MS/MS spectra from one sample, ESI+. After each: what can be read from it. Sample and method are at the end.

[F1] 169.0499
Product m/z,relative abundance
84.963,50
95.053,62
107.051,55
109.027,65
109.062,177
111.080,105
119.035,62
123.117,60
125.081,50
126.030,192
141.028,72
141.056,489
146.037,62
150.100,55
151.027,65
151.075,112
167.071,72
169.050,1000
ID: Mass differences fit CO to 141.056. Likely formula C8H8O4 ([M+H]+, ion C8H9O4+). Observed at 1.3 min.

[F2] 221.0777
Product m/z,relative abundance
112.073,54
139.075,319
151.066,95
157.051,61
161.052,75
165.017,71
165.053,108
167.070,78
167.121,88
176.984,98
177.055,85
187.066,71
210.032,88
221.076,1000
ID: Fragments with one fitting formula: 157.051 C8H5N4+, 139.075 C8H11O2+. No formula scored well. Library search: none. Observed at 1.7 min.

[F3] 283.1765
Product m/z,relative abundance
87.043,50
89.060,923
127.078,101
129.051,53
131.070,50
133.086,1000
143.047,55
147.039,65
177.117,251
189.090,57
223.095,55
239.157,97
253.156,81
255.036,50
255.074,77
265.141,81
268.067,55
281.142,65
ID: Fragments with one fitting formula: 133.086 C6H13O3+, 89.060 C4H9O2+. Commonly read as 133.086 (polyethylene glycol unit), 89.060 (polyethylene glycol unit), though other structures fit. Candidate ion formulas, none certain: C13H23N4O3+ 0.26. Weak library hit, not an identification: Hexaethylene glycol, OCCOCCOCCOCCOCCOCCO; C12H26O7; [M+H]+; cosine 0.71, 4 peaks. Observed at 1.5 min.

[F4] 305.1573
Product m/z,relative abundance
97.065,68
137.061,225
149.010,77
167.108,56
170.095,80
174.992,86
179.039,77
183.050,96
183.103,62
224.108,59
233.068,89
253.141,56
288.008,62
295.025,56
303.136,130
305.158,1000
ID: Best ion formula, uncertain: C12H26NaO7+. This ion alone may not settle the call. Observed at 1.3 min.

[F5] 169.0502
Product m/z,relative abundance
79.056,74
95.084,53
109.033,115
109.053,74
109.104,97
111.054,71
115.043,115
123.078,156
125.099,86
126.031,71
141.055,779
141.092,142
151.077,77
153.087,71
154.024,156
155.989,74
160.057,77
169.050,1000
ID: Mass differences fit CO to 141.055. Ion formula C8H9O4+; adduct and structure open. This scan alone may not settle the call. Observed at 1.3 min.

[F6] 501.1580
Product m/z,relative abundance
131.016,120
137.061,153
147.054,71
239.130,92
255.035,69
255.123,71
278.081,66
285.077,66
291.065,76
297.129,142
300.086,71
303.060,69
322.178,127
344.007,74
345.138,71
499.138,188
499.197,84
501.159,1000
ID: Best ion formula, uncertain: C20H30NaO13+. This scan alone may not settle the call. Observed at 1.6 min.

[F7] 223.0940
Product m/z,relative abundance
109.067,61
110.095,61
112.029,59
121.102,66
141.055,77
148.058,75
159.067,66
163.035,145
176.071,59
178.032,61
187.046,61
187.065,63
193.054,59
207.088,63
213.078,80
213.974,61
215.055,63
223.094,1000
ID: Best ion formula, uncertain: C10H16NaO4+. This scan alone may not settle the call. Observed at 1.1 min.

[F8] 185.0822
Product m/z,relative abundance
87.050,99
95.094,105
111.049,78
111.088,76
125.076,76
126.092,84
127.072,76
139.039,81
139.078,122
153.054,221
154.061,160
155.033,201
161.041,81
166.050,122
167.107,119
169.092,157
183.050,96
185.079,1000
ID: Fragments with one fitting formula: 139.039 C7H7O3+. No formula scored well. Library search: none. Observed at 1.6 min.

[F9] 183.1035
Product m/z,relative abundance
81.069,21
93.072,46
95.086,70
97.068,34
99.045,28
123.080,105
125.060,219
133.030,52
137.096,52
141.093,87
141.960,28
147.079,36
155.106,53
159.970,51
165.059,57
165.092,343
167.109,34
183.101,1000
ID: Mass differences fit H2O to 165.092, C2H2O to 141.093. Fragments with one fitting formula: 137.096 C9H13O+, 125.060 C7H9O2+, 123.080 C8H11O+, 95.086 C7H11+. No formula scored well. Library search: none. Observed at 1.3 min.

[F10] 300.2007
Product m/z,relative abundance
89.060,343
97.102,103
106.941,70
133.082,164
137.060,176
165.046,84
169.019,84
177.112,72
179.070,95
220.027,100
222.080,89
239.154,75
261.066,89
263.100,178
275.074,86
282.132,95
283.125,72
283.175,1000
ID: Mass differences fit NH3 to 283.175. Tentatively Hexaethylene glycol, OCCOCCOCCOCCOCCOCCO (C12H26O7, [M+NH4]+). This scan alone may not settle the call. Observed at 1.4 min.
Candidates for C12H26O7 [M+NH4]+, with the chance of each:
  Hexaethylene glycol, OCCOCCOCCOCCOCCOCCO, p=0.52
  other, p=0.48

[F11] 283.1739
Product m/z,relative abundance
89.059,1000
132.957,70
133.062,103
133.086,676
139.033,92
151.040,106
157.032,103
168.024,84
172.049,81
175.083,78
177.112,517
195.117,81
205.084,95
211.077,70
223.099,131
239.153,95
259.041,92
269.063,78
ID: Tentatively Hexaethylene glycol, OCCOCCOCCOCCOCCOCCO (C12H26O7, [M+H]+). This scan alone may not settle the call. Observed at 1.6 min.
Candidates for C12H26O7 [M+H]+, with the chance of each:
  Hexaethylene glycol, OCCOCCOCCOCCOCCOCCO, p=0.53
  other, p=0.47

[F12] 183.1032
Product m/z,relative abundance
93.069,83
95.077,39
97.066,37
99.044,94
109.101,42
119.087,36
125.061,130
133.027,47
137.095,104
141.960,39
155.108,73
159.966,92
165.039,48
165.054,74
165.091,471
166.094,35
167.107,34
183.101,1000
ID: Mass differences fit CO to 155.108. Fragments with one fitting formula: 109.101 C8H13+, 99.044 C5H7O2+. No formula scored well. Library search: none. Observed at 1.3 min.

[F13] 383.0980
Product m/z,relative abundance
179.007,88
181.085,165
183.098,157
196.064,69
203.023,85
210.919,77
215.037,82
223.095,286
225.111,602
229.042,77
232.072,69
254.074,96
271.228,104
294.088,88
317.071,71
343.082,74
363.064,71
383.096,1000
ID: No formula scored well. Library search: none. Observed at 1.0 min.

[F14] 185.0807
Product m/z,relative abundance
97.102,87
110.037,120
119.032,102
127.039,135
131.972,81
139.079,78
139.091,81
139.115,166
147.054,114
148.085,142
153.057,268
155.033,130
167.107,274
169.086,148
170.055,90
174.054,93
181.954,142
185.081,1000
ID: Likely formula C9H12O4 ([M+H]+, ion C9H13O4+). Observed at 1.6 min.

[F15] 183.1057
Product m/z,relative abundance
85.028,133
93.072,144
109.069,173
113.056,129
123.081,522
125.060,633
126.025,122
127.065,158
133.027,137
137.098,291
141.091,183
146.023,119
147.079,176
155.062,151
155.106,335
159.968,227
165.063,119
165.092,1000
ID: No formula scored well. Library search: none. Observed at 1.2 min.

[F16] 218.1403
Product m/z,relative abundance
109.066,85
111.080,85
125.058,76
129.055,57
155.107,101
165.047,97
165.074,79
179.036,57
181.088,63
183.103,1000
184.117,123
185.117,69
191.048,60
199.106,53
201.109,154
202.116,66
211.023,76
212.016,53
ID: Mass differences fit H2O + NH3 to 183.103. Fragments with one fitting formula: 155.107 C9H15O2+, 129.055 C6H9O3+, 111.080 C7H11O+. No formula scored well. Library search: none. Observed at 1.3 min.

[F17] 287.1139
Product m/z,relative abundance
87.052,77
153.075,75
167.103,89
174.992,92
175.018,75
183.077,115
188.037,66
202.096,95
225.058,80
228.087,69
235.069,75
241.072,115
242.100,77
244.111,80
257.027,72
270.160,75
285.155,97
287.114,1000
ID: Mass differences fit C2H6O to 241.072. Best ion formula, uncertain: C14H15N4O3+. Observed at 1.3 min.

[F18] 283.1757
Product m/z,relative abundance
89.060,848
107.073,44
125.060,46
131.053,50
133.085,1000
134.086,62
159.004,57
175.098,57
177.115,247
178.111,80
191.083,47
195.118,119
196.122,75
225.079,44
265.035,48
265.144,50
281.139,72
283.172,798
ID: Fragments with one fitting formula: 89.060 C4H9O2+. Commonly read as 89.060 (polyethylene glycol unit), though other structures fit. Candidate ion formulas, none certain: C12H27O7+ 0.30. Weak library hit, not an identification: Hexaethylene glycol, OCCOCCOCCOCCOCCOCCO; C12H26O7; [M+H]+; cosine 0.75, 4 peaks. Observed at 1.7 min.

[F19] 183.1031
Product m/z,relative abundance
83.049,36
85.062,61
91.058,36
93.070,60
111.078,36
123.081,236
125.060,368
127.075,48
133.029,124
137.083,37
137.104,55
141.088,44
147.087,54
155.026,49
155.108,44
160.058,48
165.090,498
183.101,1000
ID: Mass differences fit C2H4O2 to 123.081. Fragments with one fitting formula: 127.075 C7H11O2+, 125.060 C7H9O2+, 93.070 C7H9+, 83.049 C5H7O+. No formula scored well. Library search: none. Observed at 1.3 min.

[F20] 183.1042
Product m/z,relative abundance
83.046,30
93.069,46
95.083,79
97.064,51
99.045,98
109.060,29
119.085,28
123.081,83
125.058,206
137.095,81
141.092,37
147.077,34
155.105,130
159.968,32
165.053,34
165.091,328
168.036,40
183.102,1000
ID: No formula scored well. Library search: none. Observed at 1.3 min.

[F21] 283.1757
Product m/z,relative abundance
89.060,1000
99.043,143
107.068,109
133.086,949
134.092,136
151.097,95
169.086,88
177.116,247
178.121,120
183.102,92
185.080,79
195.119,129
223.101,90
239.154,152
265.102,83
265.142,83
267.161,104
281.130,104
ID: Tentatively Hexaethylene glycol, OCCOCCOCCOCCOCCOCCO (C12H26O7, [M+H]+). This scan alone may not settle the call. Observed at 1.6 min.
Candidates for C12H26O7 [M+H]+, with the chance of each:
  Hexaethylene glycol, OCCOCCOCCOCCOCCOCCO, p=0.54
  CC(OCCOCCO)OC(C)OCCOCCO, p=0.03
  other, p=0.43

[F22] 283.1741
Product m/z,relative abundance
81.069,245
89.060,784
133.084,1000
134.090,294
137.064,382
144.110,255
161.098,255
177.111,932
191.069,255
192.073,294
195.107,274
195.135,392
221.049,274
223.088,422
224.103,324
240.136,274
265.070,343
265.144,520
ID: Ion formula C12H27O7+; adduct and structure open. This scan alone may not settle the call. Observed at 1.4 min.

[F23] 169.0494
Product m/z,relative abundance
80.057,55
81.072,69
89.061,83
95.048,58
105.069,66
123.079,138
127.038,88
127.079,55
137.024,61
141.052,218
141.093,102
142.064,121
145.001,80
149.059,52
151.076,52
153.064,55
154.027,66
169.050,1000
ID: Mass differences fit C2H2O to 127.038. Best ion formula, uncertain: C8H9O4+. Observed at 1.3 min.

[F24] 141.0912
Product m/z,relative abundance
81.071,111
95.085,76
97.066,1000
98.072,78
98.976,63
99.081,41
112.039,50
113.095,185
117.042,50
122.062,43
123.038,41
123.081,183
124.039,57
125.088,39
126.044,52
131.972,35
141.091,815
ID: Mass differences fit H2O to 123.081, CO to 113.095, C2H4O2 to 81.071. Ion formula C8H13O2+; adduct and structure open. This scan alone may not settle the call. Observed at 1.0 min.

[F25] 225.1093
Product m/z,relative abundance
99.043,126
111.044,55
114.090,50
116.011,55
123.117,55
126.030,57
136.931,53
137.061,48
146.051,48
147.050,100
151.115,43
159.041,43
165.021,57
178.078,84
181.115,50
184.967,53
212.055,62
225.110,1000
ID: Best ion formula, uncertain: C10H18NaO4+. This scan alone may not settle the call. Observed at 1.0 min.
